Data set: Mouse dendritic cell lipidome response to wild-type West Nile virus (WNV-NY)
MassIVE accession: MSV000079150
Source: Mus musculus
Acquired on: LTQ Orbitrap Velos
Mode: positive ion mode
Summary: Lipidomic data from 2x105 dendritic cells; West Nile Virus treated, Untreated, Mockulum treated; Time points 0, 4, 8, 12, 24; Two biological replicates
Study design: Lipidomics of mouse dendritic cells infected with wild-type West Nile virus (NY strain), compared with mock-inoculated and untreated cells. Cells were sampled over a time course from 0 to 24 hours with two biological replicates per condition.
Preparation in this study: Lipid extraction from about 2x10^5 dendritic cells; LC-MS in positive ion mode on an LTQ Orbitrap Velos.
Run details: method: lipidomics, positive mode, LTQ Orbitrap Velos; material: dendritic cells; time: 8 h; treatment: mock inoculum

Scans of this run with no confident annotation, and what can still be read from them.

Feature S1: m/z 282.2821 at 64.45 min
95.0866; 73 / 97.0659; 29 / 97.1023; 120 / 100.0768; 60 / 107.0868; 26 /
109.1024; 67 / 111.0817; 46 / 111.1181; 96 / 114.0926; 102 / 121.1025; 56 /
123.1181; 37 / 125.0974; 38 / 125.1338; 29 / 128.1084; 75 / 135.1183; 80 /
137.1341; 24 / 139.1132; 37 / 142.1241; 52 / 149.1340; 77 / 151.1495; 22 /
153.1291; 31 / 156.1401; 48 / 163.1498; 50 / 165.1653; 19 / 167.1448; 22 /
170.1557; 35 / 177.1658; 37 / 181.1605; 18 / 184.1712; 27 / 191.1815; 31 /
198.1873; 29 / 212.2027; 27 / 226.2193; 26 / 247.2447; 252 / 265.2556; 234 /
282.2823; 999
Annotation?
A weak lead: FA 18:1 amide, C18H35NO, [M+H]+.
Fragment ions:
  95.0866 C7H11+
  97.0659 C6H9O+
  97.1023 C7H13+
  100.0768 C5H10NO+
  107.0868 C8H11+
  109.1024 C8H13+
  111.0817 C7H11O+
  111.1181 C8H15+
  114.0926 C6H12NO+
  121.1025 C9H13+
  123.1181 C9H15+
  125.0974 C8H13O+
  125.1338 C9H17+
  128.1084 C7H14NO+
  135.1183 C10H15+
  137.1341 C10H17+
  139.1132 C9H15O+
  142.1241 C8H16NO+
  149.1340 C11H17+
  151.1495 C11H19+
  153.1291 C10H17O+
  156.1401 C9H18NO+
  165.1653 C12H21+
  167.1448 C11H19O+
  170.1557 C10H20NO+
  181.1605 C12H21O+
  184.1712 C11H22NO+ (loss of C7H14)
  198.1873 C12H24NO+ (loss of C6H12)
  212.2027 C13H26NO+ (loss of C5H10)
  226.2193 C14H28NO+ (loss of C4H8)
  247.2447 C18H31+ (loss of H2O + NH3)
  265.2556 C18H33O+ (loss of NH3)
  282.2823 precursor

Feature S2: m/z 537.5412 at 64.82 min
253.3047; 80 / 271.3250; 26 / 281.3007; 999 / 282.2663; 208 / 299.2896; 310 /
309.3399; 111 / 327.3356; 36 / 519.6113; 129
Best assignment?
Tentative composition C34H69N2O2+. A better scan would help confirm this.
Fragment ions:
  281.3007 C18H37N2+

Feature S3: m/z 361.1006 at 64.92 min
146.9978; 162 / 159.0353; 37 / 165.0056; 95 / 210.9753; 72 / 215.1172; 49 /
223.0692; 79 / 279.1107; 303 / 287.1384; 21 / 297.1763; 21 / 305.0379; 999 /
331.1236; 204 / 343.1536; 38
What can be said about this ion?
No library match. Tentative formulas, best first: C16H17N4O4S+ (74% of fragment height). Neutral losses: C4H8 to 305.0379.
